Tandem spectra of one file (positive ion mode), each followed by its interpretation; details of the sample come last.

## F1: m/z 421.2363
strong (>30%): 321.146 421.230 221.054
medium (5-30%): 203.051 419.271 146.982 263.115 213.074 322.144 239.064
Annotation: Tentatively Tri(butoxyethyl)phosphate, CCCCOCCOP(=O)(OCCOCCCC)OCCOCCCC (C18H39O7P, [M+Na]+). This scan alone may not settle the call. (p = 0.55). Eluted at 5.1 min.
Chance of each structure for C18H39O7P [M+Na]+: Tri(butoxyethyl)phosphate, CCCCOCCOP(=O)(OCCOCCCC)OCCOCCCC, p=0.59; not listed, p=0.41

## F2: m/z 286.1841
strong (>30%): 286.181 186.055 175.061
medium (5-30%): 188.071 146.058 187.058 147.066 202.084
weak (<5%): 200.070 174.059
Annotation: Reads as calcium adduct ion (CaC17H28N+). (p = 0.81). Eluted at 5.0 min.

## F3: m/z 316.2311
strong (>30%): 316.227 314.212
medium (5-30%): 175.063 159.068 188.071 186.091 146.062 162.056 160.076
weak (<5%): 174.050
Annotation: Assigned ions: 188.071 C11H10NO2+, 186.091 C12H12NO+, 162.056 C9H8NO2+. C20H30NO2+; most likely C20H29NO2 as [M+H]+. No structure assigned. Class: Quinolines and derivatives. (p = 0.97). Eluted at 5.1 min.
Chance of each structure for C20H29NO2 [M+H]+: 1-hydroxy-2-undecylquinolin-4-one, CCCCCCCCCCCc1cc(=O)c2ccccc2n1O, p=0.46; 3-hydroxy-2-undecyl-1H-quinolin-4-one, CCCCCCCCCCCc1[nH]c2ccccc2c(=O)c1O, p=0.06; 2-decyl-1-hydroxy-3-methylquinolin-4-one, CCCCCCCCCCc1c(C)c(=O)c2ccccc2n1O, p=0.04; not listed, p=0.44

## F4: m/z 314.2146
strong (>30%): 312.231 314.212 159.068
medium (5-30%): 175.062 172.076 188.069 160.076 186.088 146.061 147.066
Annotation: Fragment formulas: 188.069 C11H10NO2+, 172.076 C11H10NO+. C20H28NO2+; most likely C20H27NO2 as [M+H]+. No structure assigned. Class: Quinolines and derivatives. (p = 0.88). Eluted at 5.0 min.
Chance of each structure for C20H27NO2 [M+H]+: 1-hydroxy-2-[(Z)-undec-4-enyl]quinolin-4-one, CCCCCCC=CCCCc1cc(=O)c2ccccc2n1O, p=0.27; 1-methoxy-3-methyl-2-[(E)-non-2-enyl]quinolin-4-one, CCCCCCC=CCc1c(C)c(=O)c2ccccc2n1OC, p=0.04; not listed, p=0.69

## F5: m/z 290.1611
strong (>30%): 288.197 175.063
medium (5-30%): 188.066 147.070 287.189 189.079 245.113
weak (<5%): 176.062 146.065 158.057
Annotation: Ion formula probably C14H20N5O2+. Much of the strong signal is not assigned to this ion. Eluted at 5.4 min.

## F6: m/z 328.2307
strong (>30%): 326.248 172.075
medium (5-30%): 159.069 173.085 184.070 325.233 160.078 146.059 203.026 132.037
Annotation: Ion formula probably C21H30NO2+. This scan alone may not settle the call. Eluted at 5.0 min.

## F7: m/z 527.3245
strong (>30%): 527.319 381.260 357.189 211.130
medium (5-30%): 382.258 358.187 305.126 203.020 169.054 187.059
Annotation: Peaks explained: 305.126 C13H21O8+, 203.020 C7H7O7+. [M+Na]+ of C26H48O9; probably Rha-C10-C10, CCCCCCCC(CC(=O)O)OC(=O)CC(CCCCCCC)OC1OC(C)C(O)C(O)C1O or a near isomer. Class: Fatty Acyls. (p = 0.72). Eluted at 5.4 min.
Chance of each structure for C26H48O9 [M+Na]+: Rha-C10-C10, CCCCCCCC(CC(=O)O)OC(=O)CC(CCCCCCC)OC1OC(C)C(O)C(O)C1O, p=0.72; CCCCCCCCC(OC(=O)CC(CCCCCCC)OC1OC(C)C(O)C(O)C1O)C(=O)O, p=0.04; not listed, p=0.24

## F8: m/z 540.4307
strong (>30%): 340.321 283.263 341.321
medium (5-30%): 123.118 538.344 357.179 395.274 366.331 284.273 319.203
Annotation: C31H58NO6+; most likely C31H57NO6 as [M+H]+. No structure assigned. Class: Fatty Acyls. This scan alone may not settle the call. (p = 0.84). Eluted at 5.4 min.
Chance of each structure for C31H57NO6 [M+H]+: CCCCCCCCCCCCCCCC(=O)OCCN1C(C)(C)CC(OC(=O)CCC(=O)O)CC1(C)C (in silico), p=0.18; not listed, p=0.82

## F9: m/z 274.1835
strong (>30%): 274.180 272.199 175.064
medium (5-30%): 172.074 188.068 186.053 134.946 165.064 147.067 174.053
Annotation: Ion formula probably C17H24NO2+. This scan alone may not settle the call. Eluted at 4.9 min.

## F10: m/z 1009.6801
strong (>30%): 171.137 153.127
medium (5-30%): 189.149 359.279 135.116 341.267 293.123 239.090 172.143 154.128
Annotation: Tentatively Rha-C10-C10, CCCCCCCC(CC(=O)O)OC(=O)CC(CCCCCCC)OC1OC(C)C(O)C(O)C1O or a related isomer (C26H48O9, [2M+H]+). Another ion of the same compound would help confirm this. (p = 0.62). Eluted at 5.4 min.

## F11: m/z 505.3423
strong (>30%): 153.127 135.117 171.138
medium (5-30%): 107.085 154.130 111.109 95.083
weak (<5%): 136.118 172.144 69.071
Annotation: Fragments: 153.127 C10H17O+, 135.117 C10H15+. [M+H]+ of C26H48O9; probably Rha-C10-C10, CCCCCCCC(CC(=O)O)OC(=O)CC(CCCCCCC)OC1OC(C)C(O)C(O)C1O or a near isomer. Class: Fatty Acyls. (p = 0.79). Eluted at 5.4 min.
Chance of each structure for C26H48O9 [M+H]+: Rha-C10-C10, CCCCCCCC(CC(=O)O)OC(=O)CC(CCCCCCC)OC1OC(C)C(O)C(O)C1O, p=0.79; not listed, p=0.21

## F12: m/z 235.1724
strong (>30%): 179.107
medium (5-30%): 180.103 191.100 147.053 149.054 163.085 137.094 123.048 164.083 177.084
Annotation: Tentatively 3,5-Ditert-butyl-4-hydroxybenzaldehyde, CC(C)(C)c1cc(C=O)cc(C(C)(C)C)c1O (C15H22O2, [M+H]+). This scan alone may not settle the call. (p = 0.65). Eluted at 5.0 min.
Chance of each structure for C15H22O2 [M+H]+: 3,5-Ditert-butyl-4-hydroxybenzaldehyde, CC(C)(C)c1cc(C=O)cc(C(C)(C)C)c1O, p=0.65; 3,5-Di-tert-butylsalicylaldehyde, CC(C)(C)c1cc(C=O)c(O)c(C(C)(C)C)c1, p=0.10; not listed, p=0.25

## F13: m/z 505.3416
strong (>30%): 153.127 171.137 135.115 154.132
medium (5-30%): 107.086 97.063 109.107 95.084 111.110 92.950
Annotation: Fragment formulas: 171.137 C10H19O2+, 153.127 C10H17O+, 135.115 C10H15+. [M+H]+ of C26H48O9; probably Rha-C10-C10, CCCCCCCC(CC(=O)O)OC(=O)CC(CCCCCCC)OC1OC(C)C(O)C(O)C1O or a near isomer. Class: Fatty Acyls. (p = 0.76). Eluted at 4.9 min.
Chance of each structure for C26H48O9 [M+H]+: Rha-C10-C10, CCCCCCCC(CC(=O)O)OC(=O)CC(CCCCCCC)OC1OC(C)C(O)C(O)C1O, p=0.76; not listed, p=0.24

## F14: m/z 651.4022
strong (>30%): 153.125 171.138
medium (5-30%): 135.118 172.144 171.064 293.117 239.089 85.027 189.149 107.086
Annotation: Peaks explained: 171.138 C10H19O2+, 135.118 C10H15+. C32H59O13+; most likely C32H58O13 as [M+H]+. No structure assigned. Much of the strong signal is not assigned to this ion. Eluted at 4.9 min.

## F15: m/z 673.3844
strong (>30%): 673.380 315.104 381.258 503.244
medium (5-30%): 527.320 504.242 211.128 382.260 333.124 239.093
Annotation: Tentatively Rha-Rha-C10-C10, CCCCCCCC(CC(=O)O)OC(=O)CC(CCCCCCC)OC1OC(C)C(O)C(O)C1OC1OC(C)C(O)C(O)C1O or a related isomer (C32H58O13, [M+Na]+). Class: Fatty Acyls. This scan alone may not settle the call. (p = 0.60). Eluted at 5.0 min.
Chance of each structure for C32H58O13 [M+Na]+: Rha-Rha-C10-C10, CCCCCCCC(CC(=O)O)OC(=O)CC(CCCCCCC)OC1OC(C)C(O)C(O)C1OC1OC(C)C(O)C(O)C1O, p=0.60; CCCCCCCC(CC(=O)O)OC(=O)CC(CCCCCCC)OC1OC(C)C(O)C(OC2OC(C)C(O)C(O)C2O)C1O, p=0.05; CCCCCCCC(CC(=O)O)OC(=O)CC(CCCCCCC)OC1(OC2OC(C)C(O)C(O)C2O)COC(C)C(O)C1O, p=0.05; CCCCCC(C)C(CC(=O)O)OC(=O)CC(OC1OC(C)C(O)C(O)C1OC1OC(C)C(O)C(O)C1O)C(C)CCCCC, p=0.04; not listed, p=0.26

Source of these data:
Organism: Pseudomonas aeruginosa
Mass spectrometer: microTOF LC
Strain: PA14
Extract: ethyl acetate/methanol
Genotype: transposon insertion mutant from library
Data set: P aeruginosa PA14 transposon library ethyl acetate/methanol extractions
Keywords: proteomics
